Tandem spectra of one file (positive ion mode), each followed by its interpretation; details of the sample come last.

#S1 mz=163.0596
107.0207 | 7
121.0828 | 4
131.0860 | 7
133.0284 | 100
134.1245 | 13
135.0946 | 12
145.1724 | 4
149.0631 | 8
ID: Tentative composition C6H11O5+. This scan alone may not settle the call. Much of the strong signal is not assigned to this ion. RT = 10.5 min

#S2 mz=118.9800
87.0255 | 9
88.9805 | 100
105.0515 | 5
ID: Likely inorganic or metal-containing ion. This scan alone may not settle the call. Confidence 0.78. RT = 10.5 min

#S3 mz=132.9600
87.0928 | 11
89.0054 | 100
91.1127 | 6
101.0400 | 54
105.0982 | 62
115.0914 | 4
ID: Likely inorganic or metal-containing ion. This scan alone may not settle the call. Confidence 0.78. RT = 10.5 min

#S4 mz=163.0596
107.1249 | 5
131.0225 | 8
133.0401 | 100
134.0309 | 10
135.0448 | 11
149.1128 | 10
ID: Tentative composition C6H11O5+. This scan alone may not settle the call. Much of the strong signal is not assigned to this ion. RT = 10.5 min

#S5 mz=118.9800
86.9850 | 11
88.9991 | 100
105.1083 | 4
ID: Likely inorganic or metal-containing ion. This scan alone may not settle the call. Confidence 0.78. RT = 10.5 min

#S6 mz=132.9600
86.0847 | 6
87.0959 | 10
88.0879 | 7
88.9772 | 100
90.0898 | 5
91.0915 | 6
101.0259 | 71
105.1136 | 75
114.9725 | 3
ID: Likely inorganic or metal-containing ion. This scan alone may not settle the call. Confidence 0.78. RT = 10.5 min

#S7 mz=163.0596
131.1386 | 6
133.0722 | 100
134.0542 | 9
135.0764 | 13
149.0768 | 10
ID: Tentative composition C6H11O5+. This scan alone may not settle the call. Much of the strong signal is not assigned to this ion. RT = 10.6 min

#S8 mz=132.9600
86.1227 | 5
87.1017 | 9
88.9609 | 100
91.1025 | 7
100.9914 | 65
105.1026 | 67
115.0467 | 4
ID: Likely inorganic or metal-containing ion. This scan alone may not settle the call. Confidence 0.78. RT = 10.6 min

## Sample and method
Mass spectrometer: LTQ Orbitrap Velos (Thermo Scientific)
Run type: pooled QC
Title: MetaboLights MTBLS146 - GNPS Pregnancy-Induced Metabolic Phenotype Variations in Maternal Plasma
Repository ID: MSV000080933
